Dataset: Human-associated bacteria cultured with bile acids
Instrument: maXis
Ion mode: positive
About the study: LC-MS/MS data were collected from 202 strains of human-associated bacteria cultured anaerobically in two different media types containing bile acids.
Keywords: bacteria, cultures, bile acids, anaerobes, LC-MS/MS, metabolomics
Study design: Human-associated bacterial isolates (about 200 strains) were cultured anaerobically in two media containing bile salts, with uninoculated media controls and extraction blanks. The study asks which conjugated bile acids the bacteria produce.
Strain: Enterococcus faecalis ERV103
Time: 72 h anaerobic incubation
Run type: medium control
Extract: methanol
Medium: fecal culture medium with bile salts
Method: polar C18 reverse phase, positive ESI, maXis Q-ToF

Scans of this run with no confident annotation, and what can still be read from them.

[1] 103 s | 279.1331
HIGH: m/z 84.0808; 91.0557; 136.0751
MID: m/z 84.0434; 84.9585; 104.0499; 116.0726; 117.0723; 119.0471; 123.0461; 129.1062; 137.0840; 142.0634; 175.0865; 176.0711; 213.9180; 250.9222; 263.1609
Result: [M+H]+ of C14H18N2O4; a weak lead is tyrosyl-proline, NC(Cc1ccc(O)cc1)C(=O)N1CCCC1C(=O)O or something close to it.

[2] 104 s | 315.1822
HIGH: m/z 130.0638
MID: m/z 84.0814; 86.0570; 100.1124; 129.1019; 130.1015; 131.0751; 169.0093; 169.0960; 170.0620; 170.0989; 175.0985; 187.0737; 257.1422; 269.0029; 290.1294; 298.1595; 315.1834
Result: Tentative composition C17H23N4O2+. This scan alone may not settle the call.

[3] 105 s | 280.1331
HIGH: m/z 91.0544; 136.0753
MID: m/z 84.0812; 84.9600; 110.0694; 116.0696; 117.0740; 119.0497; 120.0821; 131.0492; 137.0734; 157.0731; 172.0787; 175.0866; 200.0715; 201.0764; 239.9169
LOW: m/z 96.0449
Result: Likely formula C18H17NO2 ([M+H]+, ion C18H18NO2+). (p = 0.80).
Annotated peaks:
m/z 200.0715 C12H10NO2+
m/z 136.0753 C8H10NO+
m/z 131.0492 C9H7O+
m/z 119.0497 C8H7O+
m/z 116.0696 C5H10NO2+
m/z 96.0449 C5H6NO+
m/z 91.0544 C7H7+
m/z 84.0812 C5H10N+

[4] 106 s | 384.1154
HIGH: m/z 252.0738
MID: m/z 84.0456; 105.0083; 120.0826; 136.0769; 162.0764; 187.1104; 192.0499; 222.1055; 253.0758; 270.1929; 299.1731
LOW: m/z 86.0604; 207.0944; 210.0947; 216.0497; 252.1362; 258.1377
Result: Tentatively S-N6-succinyladenosine, O=C(O)CC(Nc1ncnc2c1ncn2C1OC(CO)C(O)C1O)C(=O)O (C14H17N5O8, [M+H]+). (p = 0.54).
Chance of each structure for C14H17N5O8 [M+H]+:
S-N6-succinyladenosine, O=C(O)CC(Nc1ncnc2c1ncn2C1OC(CO)C(O)C1O)C(=O)O, p=0.54
not listed, p=0.46
Annotated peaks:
m/z 216.0497 C8H10NO6+
m/z 192.0499 C6H10NO6+
m/z 187.1104 C11H13N3+•
m/z 162.0764 C6H12NO4+
m/z 86.0604 C4H8NO+

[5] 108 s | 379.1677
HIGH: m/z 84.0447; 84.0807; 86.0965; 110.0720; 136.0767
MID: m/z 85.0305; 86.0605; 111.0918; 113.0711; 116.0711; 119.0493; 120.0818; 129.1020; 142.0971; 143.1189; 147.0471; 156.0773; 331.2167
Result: By mass alone: 142.0971 C6H12N3O+, 116.0711 C5H10NO2+, 113.0711 C5H9N2O+, 111.0918 C6H11N2+, 86.0965 C5H12N+, 86.0605 C4H8NO+, 84.0807 C5H10N+, 84.0447 C4H6NO+. Formula: undetermined. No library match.

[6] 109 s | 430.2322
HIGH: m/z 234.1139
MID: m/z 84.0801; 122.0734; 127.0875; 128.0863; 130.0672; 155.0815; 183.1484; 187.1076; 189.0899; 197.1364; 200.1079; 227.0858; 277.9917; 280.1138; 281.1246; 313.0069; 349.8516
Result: By mass alone: 84.0801 C5H10N+. Formula: undetermined. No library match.

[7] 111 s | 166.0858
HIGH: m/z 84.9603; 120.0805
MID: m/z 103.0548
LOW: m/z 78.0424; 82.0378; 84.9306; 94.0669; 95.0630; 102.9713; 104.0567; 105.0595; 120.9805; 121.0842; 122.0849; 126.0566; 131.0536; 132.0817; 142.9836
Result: The ion is C9H12NO2+. This scan alone may not settle the call. Much of the strong signal is not assigned to this ion.

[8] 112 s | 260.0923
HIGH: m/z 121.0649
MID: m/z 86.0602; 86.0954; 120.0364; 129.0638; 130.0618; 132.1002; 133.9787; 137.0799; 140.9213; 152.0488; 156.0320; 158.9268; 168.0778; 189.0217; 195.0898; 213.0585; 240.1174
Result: Tentative composition C14H14NO4+.
